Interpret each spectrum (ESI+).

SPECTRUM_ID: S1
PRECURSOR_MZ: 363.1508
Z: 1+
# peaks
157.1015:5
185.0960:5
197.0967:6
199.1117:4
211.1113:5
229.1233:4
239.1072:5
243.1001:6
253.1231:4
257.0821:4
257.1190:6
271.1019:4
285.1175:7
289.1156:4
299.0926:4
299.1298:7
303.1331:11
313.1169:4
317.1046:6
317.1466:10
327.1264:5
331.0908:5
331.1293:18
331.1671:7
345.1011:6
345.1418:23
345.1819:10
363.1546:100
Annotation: Probably not a sample metabolite as such: calcium adduct ion, CaC13H29N3O4S+. (p = 0.54). RT = 185 s

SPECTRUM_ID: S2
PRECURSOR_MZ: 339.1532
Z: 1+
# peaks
159.0807:7 C11H11O+ (C5H12N2O5 lost)
173.0962:10 C12H13O+ (C4H10N2O5 lost)
187.1119:7 C13H15O+ (C3H8N2O5 lost)
189.0904:7 C12H13O2+ (C4H10N2O4 lost)
201.0903:9 C13H13O2+ (C3H10N2O4 lost)
203.1066:7 C13H15O2+ (C3H8N2O4 lost)
215.1058:9 C14H15O2+ (C2H8N2O4 lost)
229.0856:7 C14H13O3+ (C2H10N2O3 lost)
229.1223:7 C15H17O2+ (CH6N2O4 lost)
243.1006:8 C15H15O3+ (CH8N2O3 lost)
247.0986:7
257.1175:8
261.1233:9 C14H17N2O3+ (C2H6O3 lost)
262.1076:7 C14H16NO4+ (C2H7NO2 lost)
265.1175:7 C13H17N2O4+ (C3H6O2 lost)
275.1295:10
279.1344:24 C14H19N2O4+ (C2H4O2 lost)
289.1182:10 C15H17N2O4+ (CH6O2 lost)
293.1017:7 C15H17O6+ (CH6N2 lost)
293.1497:10 C15H21N2O4+ (CH2O2 lost)
294.1324:9 C15H20NO5+ (CH3NO lost)
303.1248:9
307.1295:33 C15H19N2O5+ (CH4O lost)
307.1664:7
321.1004:8
321.1432:28 C16H21N2O5+ (H2O lost)
322.1277:11 C16H20NO6+ (NH3 lost)
339.1557:100 precursor
Annotation: Best ion formula, uncertain: C16H23N2O6+. (p = 0.65). RT = 182 s

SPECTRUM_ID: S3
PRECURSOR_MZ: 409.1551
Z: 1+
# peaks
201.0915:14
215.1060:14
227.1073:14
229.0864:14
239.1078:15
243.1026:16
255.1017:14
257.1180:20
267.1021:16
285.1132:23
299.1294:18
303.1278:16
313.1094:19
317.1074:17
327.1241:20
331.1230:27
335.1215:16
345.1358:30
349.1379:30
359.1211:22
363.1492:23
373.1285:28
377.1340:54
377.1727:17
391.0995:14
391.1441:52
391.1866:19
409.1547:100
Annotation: Probably not a sample metabolite as such: calcium adduct ion, CaC14H31N3O6S+. (p = 0.69). RT = 188 s

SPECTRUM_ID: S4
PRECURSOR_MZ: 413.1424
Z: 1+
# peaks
159.0808:51 C11H11O+
173.0960:53 C12H13O+
185.0966:57 C13H13O+
187.0751:56 C12H11O2+
201.0911:68 C13H13O2+
215.1072:54 C14H15O2+ (C5H10O8 lost)
217.0863:52 C13H13O3+ (C6H12O7 lost)
229.0863:54 C14H13O3+ (C5H12O7 lost)
243.1024:68 C15H15O3+ (C4H10O7 lost)
247.0971:62 C14H15O4+ (C5H10O6 lost)
257.0797:52
261.1122:58 C15H17O4+ (C4H8O6 lost)
271.0972:80 C16H15O4+ (C3H10O6 lost)
275.0922:53 C15H15O5+ (C4H10O5 lost)
285.1127:52 C17H17O4+ (C2H8O6 lost)
289.1085:69 C16H17O5+ (C3H8O5 lost)
299.0921:68 C17H15O5+ (C2H10O5 lost)
303.1238:59 C17H19O5+ (C2H6O5 lost)
317.1030:100 C17H17O6+ (C2H8O4 lost)
331.1189:74 C18H19O6+ (CH6O4 lost)
335.1167:75
349.1302:80
363.1111:71
367.1424:51
377.1213:72
378.1190:55
381.1213:54
395.1361:96
Annotation: Ion C19H25O10+, likely [M+H]+ of C19H24O10; structure open. A better scan would help confirm this. (p = 0.73). RT = 188 s

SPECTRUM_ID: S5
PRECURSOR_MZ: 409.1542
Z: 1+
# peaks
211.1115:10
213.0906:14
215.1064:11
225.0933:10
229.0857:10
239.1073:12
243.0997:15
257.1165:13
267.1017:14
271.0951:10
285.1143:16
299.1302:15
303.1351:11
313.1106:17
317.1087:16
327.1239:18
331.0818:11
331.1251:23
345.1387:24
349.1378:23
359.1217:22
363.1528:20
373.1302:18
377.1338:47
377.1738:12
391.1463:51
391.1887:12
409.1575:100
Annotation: Probably not a sample metabolite as such: calcium adduct ion, CaC14H31N3O6S+. (p = 0.69). RT = 183 s

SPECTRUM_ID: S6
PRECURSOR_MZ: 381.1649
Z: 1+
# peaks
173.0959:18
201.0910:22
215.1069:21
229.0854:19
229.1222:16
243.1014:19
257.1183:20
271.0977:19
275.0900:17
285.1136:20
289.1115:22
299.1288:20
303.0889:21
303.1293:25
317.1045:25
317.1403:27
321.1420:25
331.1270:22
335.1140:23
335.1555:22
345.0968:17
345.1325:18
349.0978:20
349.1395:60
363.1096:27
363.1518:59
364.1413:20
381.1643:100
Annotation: Mass differences fit CH4O to 349.1395. RT = 189 s

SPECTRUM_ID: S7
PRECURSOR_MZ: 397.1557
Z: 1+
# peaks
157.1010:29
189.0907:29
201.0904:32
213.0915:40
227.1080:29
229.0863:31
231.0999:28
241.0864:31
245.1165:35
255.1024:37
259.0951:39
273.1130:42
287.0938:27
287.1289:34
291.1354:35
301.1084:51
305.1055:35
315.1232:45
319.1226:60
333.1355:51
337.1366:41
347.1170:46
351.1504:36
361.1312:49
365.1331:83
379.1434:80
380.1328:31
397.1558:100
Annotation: Probably not a sample metabolite as such: calcium adduct ion, CaC15H33O7S+. (p = 0.68). RT = 189 s

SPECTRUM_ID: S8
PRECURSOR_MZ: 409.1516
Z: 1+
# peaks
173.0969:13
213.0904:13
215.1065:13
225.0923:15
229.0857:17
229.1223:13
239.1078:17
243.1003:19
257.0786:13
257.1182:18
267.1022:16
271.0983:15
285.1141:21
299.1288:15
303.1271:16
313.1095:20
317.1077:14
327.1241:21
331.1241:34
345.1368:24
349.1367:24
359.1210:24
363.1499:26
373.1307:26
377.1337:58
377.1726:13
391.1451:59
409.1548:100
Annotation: Mass differences fit 2 H2O to 373.1307, CH2O2 + H2O to 345.1368. RT = 190 s

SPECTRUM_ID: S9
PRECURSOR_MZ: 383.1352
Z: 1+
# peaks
185.0970:32 C13H13O+ (C5H10O8 lost)
187.1113:33 C13H15O+ (C5H8O8 lost)
189.0908:35 C12H13O2+ (C6H10O7 lost)
201.0912:35 C13H13O2+ (C5H10O7 lost)
203.1064:36 C13H15O2+ (C5H8O7 lost)
213.0915:38 C14H13O2+ (C4H10O7 lost)
215.1063:40 C14H15O2+ (C4H8O7 lost)
217.0862:38 C13H13O3+ (C5H10O6 lost)
227.1068:32 C15H15O2+ (C3H8O7 lost)
231.1015:46 C14H15O3+ (C4H8O6 lost)
241.0864:32 C15H13O3+ (C3H10O6 lost)
259.0974:61 C15H15O4+ (C3H8O5 lost)
273.1133:44 C16H17O4+ (C2H6O5 lost)
287.0926:45 C16H15O5+ (C2H8O4 lost)
291.1272:33
301.1073:47 C17H17O5+ (CH6O4 lost)
305.1060:58
319.1197:73
323.1205:39
333.1012:52
337.1331:60
347.1106:56
351.1174:61
351.1608:34
365.1277:85
365.1707:40
366.1612:33
383.1378:100 precursor
Annotation: Ion C18H23O9+, likely [M+H]+ of C18H22O9; structure open. (p = 0.87). RT = 182 s

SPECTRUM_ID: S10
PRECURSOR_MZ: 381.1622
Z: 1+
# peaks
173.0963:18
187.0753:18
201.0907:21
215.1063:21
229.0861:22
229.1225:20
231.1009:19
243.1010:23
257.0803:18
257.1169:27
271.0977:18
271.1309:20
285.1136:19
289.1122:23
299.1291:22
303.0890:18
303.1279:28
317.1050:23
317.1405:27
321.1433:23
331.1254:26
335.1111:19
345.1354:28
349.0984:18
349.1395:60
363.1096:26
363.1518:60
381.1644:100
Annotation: Probably not a sample metabolite as such: calcium adduct ion, CaC15H33O6S+. (p = 0.62). RT = 190 s

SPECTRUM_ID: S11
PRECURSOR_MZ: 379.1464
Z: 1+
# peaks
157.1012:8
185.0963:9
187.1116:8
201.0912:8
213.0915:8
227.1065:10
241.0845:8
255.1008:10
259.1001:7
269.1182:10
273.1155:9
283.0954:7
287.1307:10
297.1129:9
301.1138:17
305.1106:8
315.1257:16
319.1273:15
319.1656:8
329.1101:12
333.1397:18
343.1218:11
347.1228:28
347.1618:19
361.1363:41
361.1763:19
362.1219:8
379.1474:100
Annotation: Mass differences fit H2O to 361.1363. By mass alone: 157.1012 C12H13+. RT = 182 s

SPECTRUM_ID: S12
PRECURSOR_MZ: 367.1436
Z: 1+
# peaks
157.1013:13 C12H13+
159.0807:13
171.1165:12 C13H15+ (C8H5FN2O3 lost)
173.0958:19 C12H13O+ (C9H7FN2O2 lost)
187.0756:13
201.0910:22 C13H13O2+ (C8H7FN2O lost)
215.1070:26
229.0852:13 C14H13O3+ (C7H7FN2 lost)
229.1215:15 C15H17O2+ (C6H3FN2O lost)
243.1004:24
257.1173:22 C16H17O3+ (C5H3FN2 lost)
261.1154:13
271.0975:18
275.0980:13 C18H12FN2+ (C3H8O3 lost)
275.1304:15
285.1129:20
289.1131:25 C19H14FN2+ (C2H6O3 lost)
303.1243:36 C20H17NO2+•
307.1260:21
317.1115:17
321.1381:24
331.1195:23 C21H17NO3+•
335.1234:53
335.1614:23
349.1362:61 C21H18FN2O2+ (H2O lost)
349.1771:25
350.1225:15
367.1471:100 precursor
Annotation: Best ion formula, uncertain: C21H20FN2O3+. A better scan would help confirm this. (p = 0.65). RT = 187 s

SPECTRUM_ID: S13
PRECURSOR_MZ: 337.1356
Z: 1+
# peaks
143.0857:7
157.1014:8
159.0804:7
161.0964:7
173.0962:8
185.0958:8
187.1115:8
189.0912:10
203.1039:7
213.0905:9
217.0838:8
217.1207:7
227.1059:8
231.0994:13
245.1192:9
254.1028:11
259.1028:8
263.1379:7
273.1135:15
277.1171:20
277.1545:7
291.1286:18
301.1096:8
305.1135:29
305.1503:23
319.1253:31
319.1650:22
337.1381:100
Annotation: Mass differences fit H2O to 319.1253. By mass alone: 157.1014 C12H13+, 143.0857 C11H11+. RT = 183 s

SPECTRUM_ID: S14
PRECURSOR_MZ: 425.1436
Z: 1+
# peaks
213.0917:29 C14H13O2+
227.1067:25 C15H15O2+ (C5H10O8 lost)
241.0857:23 C15H13O3+ (C5H12O7 lost)
243.1012:23 C15H15O3+ (C5H10O7 lost)
255.1020:34 C16H15O3+ (C4H10O7 lost)
257.1167:25 C16H17O3+ (C4H8O7 lost)
269.1172:24 C17H17O3+ (C3H8O7 lost)
273.1135:28 C16H17O4+ (C4H8O6 lost)
283.0972:28 C17H15O4+ (C3H10O6 lost)
297.1130:24 C18H17O4+ (C2H8O6 lost)
301.1078:40 C17H17O5+ (C3H8O5 lost)
311.0920:23 C18H15O5+ (C2H10O5 lost)
315.1257:26
319.1204:27
329.1043:33
343.1192:26 C19H19O6+ (CH6O4 lost)
347.1169:46
351.1540:32
361.1306:51
365.1289:29
375.1088:38 C19H19O8+ (CH6O2 lost)
379.1417:28
389.1223:34 C20H21O8+ (2 H2O lost)
393.1224:58
393.1674:34
407.1346:68 C20H23O9+ (H2O lost)
407.1812:29
425.1463:100 precursor
Annotation: Best ion formula, uncertain: C20H25O10+. A better scan would help confirm this. (p = 0.83). RT = 189 s

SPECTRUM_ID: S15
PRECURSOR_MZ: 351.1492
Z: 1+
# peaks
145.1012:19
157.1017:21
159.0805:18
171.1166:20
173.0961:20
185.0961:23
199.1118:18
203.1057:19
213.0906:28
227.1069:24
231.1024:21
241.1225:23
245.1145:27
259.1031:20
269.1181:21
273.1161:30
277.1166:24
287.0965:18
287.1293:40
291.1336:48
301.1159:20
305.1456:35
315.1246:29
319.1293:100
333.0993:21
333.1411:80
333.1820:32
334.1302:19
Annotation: Probably not a sample metabolite as such: calcium adduct ion, CaC12H29N3O4S+. (p = 0.58). RT = 190 s

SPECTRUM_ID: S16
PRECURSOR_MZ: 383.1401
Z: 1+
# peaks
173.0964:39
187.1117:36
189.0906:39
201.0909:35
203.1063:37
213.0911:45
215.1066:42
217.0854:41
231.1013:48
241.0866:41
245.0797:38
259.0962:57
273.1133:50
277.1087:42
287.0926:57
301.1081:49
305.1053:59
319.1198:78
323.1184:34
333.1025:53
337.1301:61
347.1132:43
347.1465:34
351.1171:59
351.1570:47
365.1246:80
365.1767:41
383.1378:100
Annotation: Probably not a sample metabolite as such: calcium adduct ion, CaC12H29N3O6S+. (p = 0.73). RT = 186 s

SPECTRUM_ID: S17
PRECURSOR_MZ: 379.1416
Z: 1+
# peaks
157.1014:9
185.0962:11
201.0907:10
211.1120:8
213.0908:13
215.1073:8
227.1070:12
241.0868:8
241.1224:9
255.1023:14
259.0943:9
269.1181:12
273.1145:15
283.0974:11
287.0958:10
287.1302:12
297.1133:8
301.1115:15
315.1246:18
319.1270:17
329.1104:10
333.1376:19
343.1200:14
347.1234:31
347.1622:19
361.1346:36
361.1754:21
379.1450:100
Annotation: Mass differences fit 2 H2O to 343.1200, CH2O2 to 333.1376, CH2O2 + H2O to 315.1246. By mass alone: 157.1014 C12H13+. RT = 190 s

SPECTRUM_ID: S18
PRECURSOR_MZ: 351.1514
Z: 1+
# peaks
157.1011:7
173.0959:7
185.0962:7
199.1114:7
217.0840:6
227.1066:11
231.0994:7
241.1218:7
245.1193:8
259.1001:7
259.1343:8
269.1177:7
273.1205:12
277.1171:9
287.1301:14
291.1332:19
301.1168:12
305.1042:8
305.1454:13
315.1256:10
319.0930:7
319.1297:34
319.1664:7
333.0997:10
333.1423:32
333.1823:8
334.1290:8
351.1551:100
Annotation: Probably not a sample metabolite as such: calcium adduct ion, CaC12H29N3O4S+. (p = 0.58). RT = 186 s

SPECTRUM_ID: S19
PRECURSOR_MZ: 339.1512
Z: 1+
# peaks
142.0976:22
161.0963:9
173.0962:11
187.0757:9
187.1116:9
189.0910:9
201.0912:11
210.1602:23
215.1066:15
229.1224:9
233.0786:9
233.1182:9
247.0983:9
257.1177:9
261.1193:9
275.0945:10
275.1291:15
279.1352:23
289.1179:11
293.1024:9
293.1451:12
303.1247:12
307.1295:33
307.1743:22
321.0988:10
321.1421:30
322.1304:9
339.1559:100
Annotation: Probably not a sample metabolite as such: calcium adduct ion, CaC16H29NO2S+. (p = 0.51). RT = 188 s

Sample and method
Source given for the study: environmental samples
Mass spectrometer: Q Exactive
Sample: material: dissolved organic matter from seawater (PPL extract); extract: solid phase extraction (PPL), methanol; method: C18 reverse phase, Q Exactive, positive ESI; setting: Station M
Dataset: Lab ETNP 2017 and 2018
Accession: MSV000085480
